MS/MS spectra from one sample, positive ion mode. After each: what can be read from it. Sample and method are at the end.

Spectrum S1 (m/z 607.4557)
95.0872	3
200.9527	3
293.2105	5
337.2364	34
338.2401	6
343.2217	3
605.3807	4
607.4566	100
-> Tentative composition C34H64NaO7+. This scan alone may not settle the call. Estimated probability 0.82. Observed at 438 s.
Peaks:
293.2105: C16H30NaO3+
337.2364: C18H34NaO4+
607.4566: C34H64NaO7+ precursor

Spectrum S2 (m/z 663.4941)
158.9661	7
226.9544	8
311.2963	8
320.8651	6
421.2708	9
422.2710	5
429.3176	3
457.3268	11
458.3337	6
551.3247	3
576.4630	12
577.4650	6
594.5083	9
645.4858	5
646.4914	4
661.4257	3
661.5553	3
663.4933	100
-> Tentatively Topostin D (D640), CCCCCCCCCCCCCC(CC(=O)NCC(=O)NC(CO)C(=O)O)OC(=O)CCCCCCCCCCCC(C)C or a related isomer (C36H68N2O7, [M+Na]+). Class: Carboxylic acids and derivatives. Estimated probability 0.51. Observed at 591 s.
Peaks:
311.2963: C20H39O2+
421.2708: C21H38N2NaO5+
457.3268: C22H46N2NaO6+
645.4858: C36H66N2NaO6+
646.4914: C36H67N2NaO6+•
663.4933: C36H68N2NaO7+ precursor
Structure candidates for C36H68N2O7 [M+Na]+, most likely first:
CC(C)CCCCCCCCCCCC(=O)OC(CCCCCCCCCCC(C)C)CC(=O)NCC(=O)NC(CO)C(=O)O, p=30%
CC(C)CCCCCCCCCCCC(CC(=O)NCC(=O)NC(CO)C(=O)O)OC(=O)CCCCCCCCCCC(C)C (in silico), p=7%
Topostin D (D640), CCCCCCCCCCCCCC(CC(=O)NCC(=O)NC(CO)C(=O)O)OC(=O)CCCCCCCCCCCC(C)C, p=5%
NAGlySer 15:0/16:0, CCCCCCCCCCCCCCC(=O)OC(CCCCCCCC)CCCCCCC(=O)NCC(=O)NC(CO)C(=O)O, p=5%
other, p=53%

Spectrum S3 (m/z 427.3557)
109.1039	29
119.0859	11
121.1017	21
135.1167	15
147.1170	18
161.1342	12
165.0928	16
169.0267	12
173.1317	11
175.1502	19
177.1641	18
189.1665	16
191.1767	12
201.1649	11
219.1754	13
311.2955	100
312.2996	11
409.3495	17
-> Tentative composition C29H47O2+. This scan alone may not settle the call. Estimated probability 0.79. Observed at 430 s.
Peaks:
119.0859: C9H11+
121.1017: C9H13+
135.1167: C10H15+
147.1170: C11H15+
161.1342: C12H17+
165.0928: C10H13O2+
177.1641: C13H21+
201.1649: C15H21+
219.1754: C15H23O+
311.2955: C20H39O2+
409.3495: C29H45O+

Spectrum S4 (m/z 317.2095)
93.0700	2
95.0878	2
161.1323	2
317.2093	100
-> Tentative composition C18H30NaO3+. Observed at 394 s.

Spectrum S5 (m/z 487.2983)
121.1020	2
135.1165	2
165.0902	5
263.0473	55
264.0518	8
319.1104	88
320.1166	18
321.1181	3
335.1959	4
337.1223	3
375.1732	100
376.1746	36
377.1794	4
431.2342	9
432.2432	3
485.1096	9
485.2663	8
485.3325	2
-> [M+H]+ of C29H43O4P; best candidate, uncertain: CC(C)(C)c1cc2c(c(C(C)(C)C)c1)OP(=O)(O)Oc1c(cc(C(C)(C)C)cc1C(C)(C)C)C2. Class: Organic phosphoric acids and derivatives. Estimated probability 0.58. Observed at 453 s.
Peaks:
263.0473: C13H12O4P+
319.1104: C17H20O4P+
375.1732: C21H28O4P+
431.2342: C25H36O4P+
Structure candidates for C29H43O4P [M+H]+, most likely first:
CC(C)(C)c1cc2c(c(C(C)(C)C)c1)OP(=O)(O)Oc1c(cc(C(C)(C)C)cc1C(C)(C)C)C2, p=58%
other, p=42%

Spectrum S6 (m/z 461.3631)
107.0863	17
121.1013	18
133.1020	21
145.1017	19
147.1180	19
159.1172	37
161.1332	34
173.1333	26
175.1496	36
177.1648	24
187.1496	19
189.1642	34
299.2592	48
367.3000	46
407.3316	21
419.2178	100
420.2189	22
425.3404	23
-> Tentative composition C29H49O4+. Estimated probability 0.69. Observed at 365 s.
Peaks:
107.0863: C8H11+
121.1013: C9H13+
133.1020: C10H13+
145.1017: C11H13+
147.1180: C11H15+
159.1172: C12H15+
161.1332: C12H17+
173.1333: C13H17+
175.1496: C13H19+
177.1648: C13H21+
187.1496: C14H19+
189.1642: C14H21+
299.2592: C18H35O3+
367.3000: C26H39O+
407.3316: C29H43O+

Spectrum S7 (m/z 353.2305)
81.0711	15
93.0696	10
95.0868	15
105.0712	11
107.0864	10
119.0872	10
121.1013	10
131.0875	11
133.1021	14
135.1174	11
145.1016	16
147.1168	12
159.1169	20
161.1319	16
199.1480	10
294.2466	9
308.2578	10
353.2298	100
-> Tentative composition C18H34NaO5+. This scan alone may not settle the call. Estimated probability 0.74. Observed at 277 s.
Peaks:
81.0711: C6H9+
93.0696: C7H9+
95.0868: C7H11+
105.0712: C8H9+
107.0864: C8H11+
121.1013: C9H13+
133.1021: C10H13+
135.1174: C10H15+
145.1016: C11H13+
147.1168: C11H15+
159.1169: C12H15+
199.1480: C15H19+
353.2298: C18H34NaO5+ precursor

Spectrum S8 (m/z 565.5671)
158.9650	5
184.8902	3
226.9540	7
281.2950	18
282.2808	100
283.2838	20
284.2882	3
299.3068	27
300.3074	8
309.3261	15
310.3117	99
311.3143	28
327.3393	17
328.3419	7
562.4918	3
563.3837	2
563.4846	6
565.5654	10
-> Tentative composition C36H73N2O2+. The call may need more than this one scan. Estimated probability 0.82. Observed at 572 s.
Peaks:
281.2950: C18H37N2+
282.2808: C18H36NO+
299.3068: C18H39N2O+
310.3117: C20H40NO+
327.3393: C20H43N2O+
565.5654: C36H73N2O2+ precursor
Structure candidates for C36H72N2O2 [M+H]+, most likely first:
N-[2-(hexadecanoylamino)ethyl]octadecanamide, CCCCCCCCCCCCCCCCCC(=O)NCCNC(=O)CCCCCCCCCCCCCCC, p=11%
CCCCCCCCCCCCCCCC(=O)NCCN(CC)C(=O)CCCCCCCCCCCCCCC (in silico), p=5%
other, p=84%

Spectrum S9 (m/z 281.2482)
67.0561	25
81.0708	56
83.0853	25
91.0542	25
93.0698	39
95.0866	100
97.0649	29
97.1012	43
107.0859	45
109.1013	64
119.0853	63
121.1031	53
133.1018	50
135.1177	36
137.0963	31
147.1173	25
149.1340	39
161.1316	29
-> Tentatively the lipid FA 18:1;O (C18H34O3, [M+H-H2O]+). Estimated probability 0.56. Observed at 392 s.
Peaks:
81.0708: C6H9+
83.0853: C6H11+
91.0542: C7H7+
93.0698: C7H9+
95.0866: C7H11+
97.0649: C6H9O+
97.1012: C7H13+
107.0859: C8H11+
109.1013: C8H13+
119.0853: C9H11+
133.1018: C10H13+
135.1177: C10H15+
137.0963: C9H13O+
147.1173: C11H15+
149.1340: C11H17+

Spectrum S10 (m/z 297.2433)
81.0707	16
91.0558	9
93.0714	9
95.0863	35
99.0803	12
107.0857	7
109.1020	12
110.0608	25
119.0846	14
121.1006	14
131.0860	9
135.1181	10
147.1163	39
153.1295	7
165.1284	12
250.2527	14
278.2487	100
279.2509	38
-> Ion formula C18H33O3+; adduct and structure open. This scan alone may not settle the call. Some main peaks are unassigned, so the spectrum may be mixed. Observed at 409 s.

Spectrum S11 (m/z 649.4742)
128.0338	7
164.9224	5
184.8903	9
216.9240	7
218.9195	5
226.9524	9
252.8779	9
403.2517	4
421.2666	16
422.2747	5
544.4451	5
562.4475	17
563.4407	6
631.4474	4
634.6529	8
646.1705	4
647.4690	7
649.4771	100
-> Ion formula C35H66N2NaO7+; adduct and structure open. This scan alone may not settle the call. Observed at 581 s.

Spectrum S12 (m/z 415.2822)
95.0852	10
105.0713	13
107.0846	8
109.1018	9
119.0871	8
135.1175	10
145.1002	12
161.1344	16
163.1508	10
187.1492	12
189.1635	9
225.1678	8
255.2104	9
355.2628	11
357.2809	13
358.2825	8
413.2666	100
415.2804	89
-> Precursor loses C2H4O2 to 355.2628. Fragments with one fitting formula: 135.1175 C10H15+, 119.0871 C9H11+, 109.1018 C8H13+, 105.0713 C8H9+, 95.0852 C7H11+. Candidate ion formulas, none certain: C24H40NaO4+, score 0.32. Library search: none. Observed at 356 s.

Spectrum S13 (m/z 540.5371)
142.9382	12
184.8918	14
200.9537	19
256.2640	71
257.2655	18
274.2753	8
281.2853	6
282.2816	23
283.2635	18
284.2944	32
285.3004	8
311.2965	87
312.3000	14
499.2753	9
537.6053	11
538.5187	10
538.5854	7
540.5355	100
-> Ion formula C34H70NO3+; adduct and structure open. This scan alone may not settle the call. Estimated probability 0.90. Observed at 576 s.
Peaks:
256.2640: C16H34NO+
274.2753: C16H36NO2+
281.2853: C19H37O+
282.2816: C18H36NO+
283.2635: C18H35O2+
311.2965: C20H39O2+
540.5355: C34H70NO3+ precursor

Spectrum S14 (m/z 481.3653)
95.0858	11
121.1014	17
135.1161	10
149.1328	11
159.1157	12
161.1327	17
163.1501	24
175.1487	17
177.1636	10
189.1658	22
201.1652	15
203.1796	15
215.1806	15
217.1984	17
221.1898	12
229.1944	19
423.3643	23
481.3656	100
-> C30H50NaO3+; most likely C30H50O3 as [M+Na]+. No structure assigned. Estimated probability 0.85. Observed at 437 s.
Peaks:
95.0858: C7H11+
121.1014: C9H13+
149.1328: C11H17+
161.1327: C12H17+
175.1487: C13H19+
189.1658: C14H21+
201.1652: C15H21+
203.1796: C15H23+
215.1806: C16H23+
221.1898: C13H26NaO+
481.3656: C30H50NaO3+ precursor

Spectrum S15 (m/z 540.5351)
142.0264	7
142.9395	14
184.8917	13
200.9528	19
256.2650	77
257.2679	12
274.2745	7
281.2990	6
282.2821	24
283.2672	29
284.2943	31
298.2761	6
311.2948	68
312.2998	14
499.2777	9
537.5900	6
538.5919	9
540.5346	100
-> Ion formula C34H70NO3+; adduct and structure open. This scan alone may not settle the call. Estimated probability 0.90. Observed at 575 s.
Peaks:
256.2650: C16H34NO+
274.2745: C16H36NO2+
282.2821: C18H36NO+
298.2761: C18H36NO2+
311.2948: C20H39O2+
540.5346: C34H70NO3+ precursor

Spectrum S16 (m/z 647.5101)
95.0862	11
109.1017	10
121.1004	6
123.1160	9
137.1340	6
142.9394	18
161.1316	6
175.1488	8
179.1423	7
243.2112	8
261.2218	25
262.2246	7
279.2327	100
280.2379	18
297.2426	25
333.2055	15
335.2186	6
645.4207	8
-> Tentative composition C36H71O9+. Estimated probability 0.57. Observed at 362 s.
Peaks:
95.0862: C7H11+
109.1017: C8H13+
137.1340: C10H17+
175.1488: C13H19+
243.2112: C18H27+
261.2218: C18H29O+
279.2327: C18H31O2+
297.2426: C18H33O3+

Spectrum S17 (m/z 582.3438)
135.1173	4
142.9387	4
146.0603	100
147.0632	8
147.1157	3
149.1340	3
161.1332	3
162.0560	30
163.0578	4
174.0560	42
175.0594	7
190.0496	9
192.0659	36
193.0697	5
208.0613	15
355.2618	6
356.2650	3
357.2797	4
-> C34H48NO7+; most likely C34H47NO7 as [M+H]+. No structure assigned. Class: Steroids and steroid derivatives. This scan alone may not settle the call. Estimated probability 0.91. Observed at 349 s.
Peaks:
135.1173: C10H15+
146.0603: C9H8NO+
162.0560: C9H8NO2+
174.0560: C10H8NO2+
192.0659: C10H10NO3+
208.0613: C10H10NO4+
Structure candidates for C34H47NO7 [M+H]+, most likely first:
CC(CCC(=O)O)C1CCC2C3C(O)CC4CC(OC(=O)CC5C(=O)Nc6ccccc65)CCC4(C)C3CC(O)C12C (in silico), p=15%
other, p=85%

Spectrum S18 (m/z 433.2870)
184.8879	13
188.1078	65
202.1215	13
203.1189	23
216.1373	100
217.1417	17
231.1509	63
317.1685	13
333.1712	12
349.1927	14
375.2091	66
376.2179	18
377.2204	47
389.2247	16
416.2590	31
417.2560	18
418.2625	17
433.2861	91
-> Ion formula C28H37N2O2+; adduct and structure open. Class: Quinolines and derivatives. Estimated probability 0.95. Observed at 514 s.
Peaks:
188.1078: C12H14NO+
203.1189: C12H15N2O+
231.1509: C14H19N2O+
349.1927: C22H25N2O2+
375.2091: C24H27N2O2+
376.2179: C24H28N2O2+•
389.2247: C25H29N2O2+
416.2590: C28H34NO2+
417.2560: C27H33N2O2+
418.2625: C27H34N2O2+•
433.2861: C28H37N2O2+ precursor

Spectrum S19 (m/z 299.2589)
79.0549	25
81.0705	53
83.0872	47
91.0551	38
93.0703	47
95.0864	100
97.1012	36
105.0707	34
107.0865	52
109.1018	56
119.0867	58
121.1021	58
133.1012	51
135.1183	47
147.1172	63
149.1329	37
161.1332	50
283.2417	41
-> Tentatively the lipid FA 18:1;O (C18H34O3, [M+H]+). Estimated probability 0.51. Observed at 394 s.
Peaks:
79.0549: C6H7+
81.0705: C6H9+
91.0551: C7H7+
93.0703: C7H9+
95.0864: C7H11+
97.1012: C7H13+
105.0707: C8H9+
107.0865: C8H11+
109.1018: C8H13+
119.0867: C9H11+
121.1021: C9H13+
133.1012: C10H13+
135.1183: C10H15+
147.1172: C11H15+
149.1329: C11H17+
161.1332: C12H17+

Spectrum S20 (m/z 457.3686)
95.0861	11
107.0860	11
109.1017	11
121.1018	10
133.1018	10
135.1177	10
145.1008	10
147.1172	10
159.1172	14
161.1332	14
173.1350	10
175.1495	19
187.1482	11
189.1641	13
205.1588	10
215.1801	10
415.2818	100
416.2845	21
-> Ion formula C30H49O3+; adduct and structure open. Some main peaks are unassigned, so the spectrum may be mixed. Observed at 354 s.

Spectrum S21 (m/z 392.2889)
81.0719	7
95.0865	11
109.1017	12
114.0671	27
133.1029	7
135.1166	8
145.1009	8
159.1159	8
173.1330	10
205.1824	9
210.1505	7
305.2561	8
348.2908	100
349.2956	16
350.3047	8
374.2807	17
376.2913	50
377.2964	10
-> Precursor loses H2O to 374.2807. Fragments with one fitting formula: 173.1330 C13H17+, 135.1166 C10H15+, 109.1017 C8H13+, 95.0865 C7H11+. No formula scored well. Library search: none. Observed at 314 s.

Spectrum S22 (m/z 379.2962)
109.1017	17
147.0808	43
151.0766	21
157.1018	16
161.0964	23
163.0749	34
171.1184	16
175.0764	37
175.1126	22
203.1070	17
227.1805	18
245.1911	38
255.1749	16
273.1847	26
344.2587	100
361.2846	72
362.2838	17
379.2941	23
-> C22H39N2O3+; most likely C22H38N2O3 as [M+H]+. No structure assigned. Estimated probability 0.88. Observed at 287 s.
Peaks:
109.1017: C8H13+
147.0808: C10H11O+
151.0766: C9H11O2+
157.1018: C12H13+
161.0964: C11H13O+
171.1184: C13H15+
175.0764: C11H11O2+
175.1126: C12H15O+
203.1070: C13H15O2+
245.1911: C17H25O+
344.2587: C22H34NO2+
379.2941: C22H39N2O3+ precursor

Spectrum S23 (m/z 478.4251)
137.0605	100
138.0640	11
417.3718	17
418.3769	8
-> Tentative composition C30H56NO3+. Estimated probability 0.77. Observed at 484 s.
Peaks:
137.0605: C8H9O2+

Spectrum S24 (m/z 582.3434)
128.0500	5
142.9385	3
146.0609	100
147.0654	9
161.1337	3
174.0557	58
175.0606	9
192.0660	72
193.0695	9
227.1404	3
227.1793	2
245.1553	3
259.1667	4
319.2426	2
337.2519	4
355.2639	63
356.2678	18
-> C34H48NO7+; most likely C34H47NO7 as [M+H]+. No structure assigned. Class: Steroids and steroid derivatives. This scan alone may not settle the call. Estimated probability 0.89. Observed at 362 s.
Peaks:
128.0500: C9H6N+
146.0609: C9H8NO+
174.0557: C10H8NO2+
192.0660: C10H10NO3+
355.2639: C24H35O2+
Structure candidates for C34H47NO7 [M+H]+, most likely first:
CC(CCC(=O)O)C1CCC2C3C(O)CC4CC(OC(=O)CC5C(=O)Nc6ccccc65)CCC4(C)C3CC(O)C12C (in silico), p=13%
other, p=87%

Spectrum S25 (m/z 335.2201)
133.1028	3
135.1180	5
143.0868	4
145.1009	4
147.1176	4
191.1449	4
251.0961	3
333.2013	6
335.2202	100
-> C18H32NaO4+; most likely C18H32O4 as [M+Na]+. No structure assigned. Estimated probability 0.70. Observed at 329 s.
Peaks:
133.1028: C10H13+
135.1180: C10H15+
143.0868: C11H11+
147.1176: C11H15+
191.1449: C13H19O+
335.2202: C18H32NaO4+ precursor

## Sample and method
Organism or sample type: Mus musculus
Acquired on: maXis
Extract: 50% methanol
Sex: female
Time: day 10
Material: feces
Health: healthy
Treatment: Salmonella infection
Method: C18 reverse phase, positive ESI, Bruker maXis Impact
Study: SEED - Mouse Fecal Samples
